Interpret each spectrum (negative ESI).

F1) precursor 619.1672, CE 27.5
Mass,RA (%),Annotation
59.0139,2,
61.9883,7,
71.0137,1,
93.0348,1,
107.0136,1,
113.0242,1,
117.0345,1,
151.0036,1,
154.0427,1,
159.0454,1,
169.0661,2,
183.0453,3,
185.0607,2,
187.0397,1,
189.0557,1,
211.0401,3,
213.0562,3,
214.0275,1,
215.0348,1,
227.0352,6,C13H7O4-
229.0504,2,
241.0507,1,
255.0300,41,
256.0344,2,
257.0464,3,
283.0250,80,
284.0304,8,
285.0406,100,C15H9O6-
286.0442,6,
384.1555,2,
430.0904,17,C21H18O10-•
431.0983,56,C21H19O10-
432.1012,5,
456.1780,7,
473.1091,4,C23H21O11-
619.1664,44,C29H31O15- precursor
Assignment: Tentatively CC(=O)OC1C(Oc2c(-c3ccc(O)cc3)oc3cc(OC4OC(C)C(O)C(O)C4O)cc(O)c3c2=O)OC(C)C(O)C1O or a related isomer (C29H32O15, [M-H]-). Class: Flavonoids. (p = 0.53).
Structure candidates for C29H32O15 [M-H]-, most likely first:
- CC(=O)OC1C(Oc2c(-c3ccc(O)cc3)oc3cc(OC4OC(C)C(O)C(O)C4O)cc(O)c3c2=O)OC(C)C(O)C1O 0.08
- CC(=O)OC1C(O)C(C)OC(Oc2c(-c3ccc(O)cc3)oc3cc(OC4OC(C)C(O)C(O)C4O)cc(O)c3c2=O)C1O 0.05
- CC(=O)OC1C(C)OC(Oc2c(-c3ccc(O)cc3)oc3cc(OC4OC(C)C(O)C(O)C4O)cc(O)c3c2=O)C(O)C1O 0.04
- something else 0.83

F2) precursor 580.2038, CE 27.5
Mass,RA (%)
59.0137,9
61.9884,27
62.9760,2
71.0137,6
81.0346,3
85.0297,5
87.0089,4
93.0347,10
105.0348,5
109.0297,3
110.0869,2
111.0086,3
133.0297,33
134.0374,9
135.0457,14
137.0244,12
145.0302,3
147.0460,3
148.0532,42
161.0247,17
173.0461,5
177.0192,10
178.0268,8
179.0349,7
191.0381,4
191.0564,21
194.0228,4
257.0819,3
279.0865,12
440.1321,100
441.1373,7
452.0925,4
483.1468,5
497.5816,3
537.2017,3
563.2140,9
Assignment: Fragments with one fitting formula: 137.0244 C7H5O3-, 93.0347 C6H5O-, 85.0297 C4H5O2-, 71.0137 C3H3O2-, 59.0137 C2H3O2-.

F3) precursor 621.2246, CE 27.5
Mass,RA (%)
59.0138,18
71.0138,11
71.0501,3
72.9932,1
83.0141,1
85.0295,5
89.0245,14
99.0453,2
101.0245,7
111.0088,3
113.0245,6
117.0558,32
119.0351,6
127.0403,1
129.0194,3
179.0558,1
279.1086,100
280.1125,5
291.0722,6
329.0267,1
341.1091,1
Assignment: Fragments with one fitting formula: 119.0351 C4H7O4-, 117.0558 C5H9O3-, 113.0245 C5H5O3-, 101.0245 C4H5O3-, 89.0245 C3H5O3-, 71.0138 C3H3O2-, 59.0138 C2H3O2-.

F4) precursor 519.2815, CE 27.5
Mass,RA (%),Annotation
59.0138,100,C2H3O2-
61.9884,12,
71.0139,13,C3H3O2-
72.9930,1,
73.0294,4,
83.0142,2,
85.0295,5,C4H5O2-
87.0089,2,
89.0245,5,C3H5O3-
93.0348,1,
95.0142,1,
99.0088,1,
99.0458,1,
101.0245,8,C4H5O3-
113.0244,5,C5H5O3-
116.9291,1,
119.0353,2,
119.0510,1,
133.0301,2,
143.0353,1,
145.0293,1,
161.0247,1,
161.0460,3,
174.0336,1,
175.0254,1,
187.0756,1,
191.0565,5,C7H11O6-
213.0924,2,
215.0713,2,
255.0648,2,
257.0809,6,
399.2389,18,C21H35O7-
400.2425,1,
417.2498,11,C21H37O8-
422.1222,1,
459.2639,2,
Assignment: Ion formula probably C25H43O11-. (p = 0.84).

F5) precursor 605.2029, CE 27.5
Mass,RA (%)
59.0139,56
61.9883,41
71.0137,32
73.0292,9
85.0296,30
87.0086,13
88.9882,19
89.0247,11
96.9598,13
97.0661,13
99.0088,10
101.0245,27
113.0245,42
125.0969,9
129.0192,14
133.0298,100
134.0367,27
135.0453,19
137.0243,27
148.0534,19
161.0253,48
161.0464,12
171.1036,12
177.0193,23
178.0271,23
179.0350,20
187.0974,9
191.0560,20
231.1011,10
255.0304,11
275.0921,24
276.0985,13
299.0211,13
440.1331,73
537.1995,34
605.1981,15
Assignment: Fragments with one fitting formula: 171.1036 C9H15O3-, 161.0464 C6H9O5-, 113.0245 C5H5O3-, 101.0245 C4H5O3-, 99.0088 C4H3O3-, 97.0661 C6H9O-, 89.0247 C3H5O3-, 87.0086 C3H3O3-, 85.0296 C4H5O2-, 73.0292 C3H5O2-, 71.0137 C3H3O2-, 59.0139 C2H3O2-. Often a marker: 113.0245 (hexuronic acid or hexose fragment); isomers are possible.

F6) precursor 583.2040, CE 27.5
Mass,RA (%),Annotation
59.0138,19,C2H3O2-
61.9883,36,
71.0138,40,C3H3O2-
72.9931,11,C2HO3-
85.0296,17,C4H5O2-
101.0246,16,C4H5O3-
105.0346,13,C7H5O-
113.0246,71,C5H5O3-
132.0218,12,
133.0298,100,C8H5O2-
134.0376,33,C8H6O2-•
135.0455,37,C8H7O2-
136.0169,11,C7H4O3-•
137.0246,32,C7H5O3-
145.0298,12,C9H5O2-
148.0533,11,C9H8O2-•
160.0167,17,
161.0247,48,C9H5O3-
161.0455,12,C6H9O5-
163.0406,9,C9H7O3-
177.0199,36,C9H5O4-
178.0271,52,C9H6O4-•
179.0353,37,C9H7O4-
202.0274,26,C11H6O4-•
203.0348,17,C11H7O4-
220.0379,17,C11H8O5-•
226.0634,16,C14H10O3-•
247.0976,23,C14H15O4-
291.0883,21,C15H15O6-
299.0919,24,
340.0802,56,C15H16O9-•
341.0873,10,
424.1004,16,
437.1457,18,C21H25O10-
440.1334,34,C20H24O11-•
453.1397,14,
Assignment: Ion formula probably C27H35O14-. (p = 0.79).

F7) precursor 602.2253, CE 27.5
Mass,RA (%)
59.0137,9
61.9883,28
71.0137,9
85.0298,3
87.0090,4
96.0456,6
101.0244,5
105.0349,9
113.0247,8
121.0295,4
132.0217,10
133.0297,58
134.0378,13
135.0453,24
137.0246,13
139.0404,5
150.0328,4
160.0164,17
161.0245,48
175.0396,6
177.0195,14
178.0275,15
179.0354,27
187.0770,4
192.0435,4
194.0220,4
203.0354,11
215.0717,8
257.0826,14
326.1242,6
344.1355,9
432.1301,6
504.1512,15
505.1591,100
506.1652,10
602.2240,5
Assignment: Formula candidates: C30H36NO12- 0.77. Assuming C30H36NO12-: peaks explained: 504.1512 C24H26NO11-, 432.1301 C21H22NO9-, 344.1355 C15H22NO8-, 257.0826 C15H13O4-, 215.0717 C13H11O3-, 203.0354 C11H7O4-, 187.0770 C12H11O2-, 179.0354 C9H7O4-, 177.0195 C9H5O4-, 175.0396 C10H7O3-, 161.0245 C9H5O3-, 139.0404 C7H7O3-, 137.0246 C7H5O3-, 135.0453 C8H7O2-, 133.0297 C8H5O2-, 121.0295 C7H5O2-, 113.0247 C5H5O3-, 105.0349 C7H5O-, 101.0244 C4H5O3-, 96.0456 C5H6NO-, 87.0090 C3H3O3-, 71.0137 C3H3O2-, 59.0137 C2H3O2-.

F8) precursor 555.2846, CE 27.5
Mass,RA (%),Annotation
61.9885,2,
63.9624,1,
71.0138,5,C3H3O2-
73.0294,1,
78.9859,5,CH3O2S-
79.9573,7,
80.9653,53,HO3S-
81.0348,1,
85.0296,2,
87.0089,3,C3H3O3-
94.9810,12,CH3O3S-
96.9603,1,
97.0296,1,
101.0245,2,C4H5O3-
106.9809,2,C2H3O3S-
122.9758,4,C2H3O4S-
125.0246,3,C6H5O3-
134.9664,1,
134.9761,4,C3H3O4S-
136.9914,2,
148.9917,5,C4H5O4S-
152.9865,7,C3H5O5S-
164.9866,10,C4H5O5S-
182.9967,1,
206.9967,3,C6H7O6S-
225.0075,16,C6H9O7S-
243.0171,2,
255.2334,3,C16H31O2-
299.0439,3,
555.2847,100,C25H47O11S- precursor
Assignment: Tentatively the lipid SQMG 16:0 (C25H48O11S, [M-H]-). (p = 0.62).

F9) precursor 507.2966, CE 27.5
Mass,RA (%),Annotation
70.0413,7,
78.9591,14,
105.0348,9,C7H5O-
132.0218,4,
133.0296,37,C8H5O2-
134.0382,10,C8H6O2-•
135.0458,5,C8H7O2-
152.9963,18,
160.0166,23,
161.0247,20,C9H5O3-
175.0402,53,C10H7O3-
177.0193,2,C9H5O4-
178.0275,4,
179.0355,3,C9H7O4-
193.0509,3,C10H9O4-
227.0324,3,
233.0819,3,C13H13O4-
247.0979,3,C14H15O4-
257.2126,7,C15H29O3-
261.1113,2,
279.2332,53,C18H31O2-
279.2626,3,
280.2389,3,
281.2469,3,
282.2527,8,
317.1770,2,C19H25O4-
331.1932,3,C20H27O4-
360.9447,2,
401.2324,10,
415.2484,22,
416.2517,2,
419.2478,3,
433.2602,45,C25H37O6- (C3H6O2 lost)
434.2660,6,
492.2769,4,
507.2954,100,C28H43O8- precursor
Assignment: Ion formula probably C28H43O8-. (p = 0.86).

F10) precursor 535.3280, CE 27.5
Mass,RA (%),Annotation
117.0348,1,
119.0504,100,C8H7O-
120.0537,3,
145.0294,3,
163.0402,87,C9H7O3-
164.0434,3,
535.3278,9,C30H47O8- precursor
Assignment: C30H47O8-; most likely C30H48O8 as [M-H]-. No structure assigned. (p = 0.73).

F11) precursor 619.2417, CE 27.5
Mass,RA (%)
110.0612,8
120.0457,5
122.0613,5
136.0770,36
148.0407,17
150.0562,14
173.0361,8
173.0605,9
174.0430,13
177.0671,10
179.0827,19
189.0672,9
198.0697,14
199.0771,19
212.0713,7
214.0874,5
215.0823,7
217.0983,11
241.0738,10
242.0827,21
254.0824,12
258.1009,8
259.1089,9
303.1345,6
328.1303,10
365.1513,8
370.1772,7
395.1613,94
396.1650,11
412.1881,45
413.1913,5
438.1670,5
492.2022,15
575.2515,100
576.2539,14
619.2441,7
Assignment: Fragments with one fitting formula: 174.0430 C7H4N5O-, 136.0770 C8H10NO-, 110.0612 C6H8NO-.

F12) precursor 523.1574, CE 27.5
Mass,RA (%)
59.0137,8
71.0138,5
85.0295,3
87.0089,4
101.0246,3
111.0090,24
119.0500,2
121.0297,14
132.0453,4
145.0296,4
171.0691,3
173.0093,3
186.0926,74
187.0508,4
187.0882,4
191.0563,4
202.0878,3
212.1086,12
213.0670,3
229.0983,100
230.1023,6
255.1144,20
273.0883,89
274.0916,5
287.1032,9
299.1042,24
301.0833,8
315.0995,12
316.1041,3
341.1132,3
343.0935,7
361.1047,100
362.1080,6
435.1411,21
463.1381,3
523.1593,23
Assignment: Formula candidates: C23H27N2O12- 0.68; C24H31N2O7S2- 0.30. If right, neutral C23H28N2O12, [M-H]-. Assuming C23H27N2O12-: fragments: 435.1411 C20H23N2O9-, 361.1047 C17H17N2O7-, 343.0935 C17H15N2O6-, 315.0995 C16H15N2O5-, 301.0833 C15H13N2O5-, 299.1042 C16H15N2O4-, 273.0883 C14H13N2O4-, 255.1144 C15H15N2O2-, 229.0983 C13H13N2O2-, 212.1086 C14H14NO-, 187.0882 C11H11N2O-, 186.0926 C12H12NO-, 145.0296 C9H5O2-, 121.0297 C7H5O2-, 111.0090 C5H3O3-, 87.0089 C3H3O3-, 71.0138 C3H3O2-, 59.0137 C2H3O2-. Losses from the precursor: C6H10O5 to 361.1047.

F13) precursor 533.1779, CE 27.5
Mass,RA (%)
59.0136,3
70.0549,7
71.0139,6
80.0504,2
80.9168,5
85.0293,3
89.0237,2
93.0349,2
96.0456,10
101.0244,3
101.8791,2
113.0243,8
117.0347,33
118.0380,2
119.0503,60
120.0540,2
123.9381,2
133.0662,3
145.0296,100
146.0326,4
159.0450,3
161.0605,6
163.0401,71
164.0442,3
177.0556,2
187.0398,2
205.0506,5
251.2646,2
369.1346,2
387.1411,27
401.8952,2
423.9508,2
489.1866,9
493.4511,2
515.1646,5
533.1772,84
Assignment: Formula candidates: C25H29N2O11- 0.82. If right, neutral C25H30N2O11, [M-H]-. Assuming C25H29N2O11-: main product ions: 387.1411 C16H23N2O9-, 205.0506 C11H9O4-, 163.0401 C9H7O3-, 161.0605 C10H9O2-, 145.0296 C9H5O2-, 119.0503 C8H7O-, 117.0347 C8H5O-, 113.0243 C5H5O3-, 96.0456 C5H6NO-, 71.0139 C3H3O2-.

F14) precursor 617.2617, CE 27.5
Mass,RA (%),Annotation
59.0138,5,C2H3O2-
69.0340,9,C4H5O-
82.0299,5,C4H4NO-
148.0406,19,C8H6NO2-
149.0484,10,C8H7NO2-•
150.0562,21,C8H8NO2-
161.0485,6,
164.0356,7,C8H6NO3-
173.0355,7,C9H5N2O2-
174.0435,27,C9H6N2O2-•
175.0512,7,C9H7N2O2-
175.0633,5,C8H7N4O-
189.0670,12,C10H9N2O2-
190.0748,31,C10H10N2O2-•
202.0720,5,C8H12NO5-
231.0774,14,C12H11N2O3-
232.0853,39,C12H12N2O3-•
233.0919,6,
244.0820,10,C8H12N4O5-•
245.0931,5,C13H13N2O3-
285.0874,4,
286.0968,7,
299.1398,13,
304.1069,6,
324.1365,6,C18H18N3O3-
353.1390,8,
382.1773,36,C21H24N3O4-
394.1776,9,C22H24N3O4-
436.1880,20,C24H26N3O5-
437.1734,7,C24H25N2O6-
454.1987,100,C24H28N3O6-
455.2009,10,
467.1705,8,
545.2390,6,
599.2487,5,
617.2610,30,C33H37N4O8- precursor
Assignment: Ion formula probably C33H37N4O8-. (p = 0.59).

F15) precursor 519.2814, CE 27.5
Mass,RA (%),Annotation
59.0138,100,C2H3O2-
60.0172,1,
61.9884,36,
71.0139,6,C3H3O2-
73.0296,2,
83.0141,1,
85.0298,2,
89.0248,2,
101.0246,4,
113.0246,6,C5H5O3-
131.0828,1,
161.0248,1,
161.0461,2,
187.0775,1,
191.0571,1,
208.1420,1,
211.0765,1,
257.0837,3,
399.2388,10,C21H35O7-
417.2524,3,
459.2599,1,
Assignment: Ion formula probably C25H43O11-. (p = 0.84).

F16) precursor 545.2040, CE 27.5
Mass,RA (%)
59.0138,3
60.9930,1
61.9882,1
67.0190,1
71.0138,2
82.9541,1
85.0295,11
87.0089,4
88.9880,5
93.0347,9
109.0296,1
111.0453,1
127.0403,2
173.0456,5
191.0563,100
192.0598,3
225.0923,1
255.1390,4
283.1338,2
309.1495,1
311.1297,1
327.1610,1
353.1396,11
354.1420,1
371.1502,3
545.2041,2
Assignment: Formula candidates: C28H33O11- 0.65; C29H29N4O7- 0.20. If right, neutral C28H34O11, [M-H]-. Assuming C28H33O11-: main product ions: 353.1396 C21H21O5-, 191.0563 C7H11O6-, 173.0456 C7H9O5-, 93.0347 C6H5O-, 88.9880 C2HO4-, 85.0295 C4H5O2-.

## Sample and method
Source given for the study: Lygodium japonicum
MS platform: Q Exactive
Data set: Reference metabolome of Lygodium japonicum, several tissues, redundant spectra removed
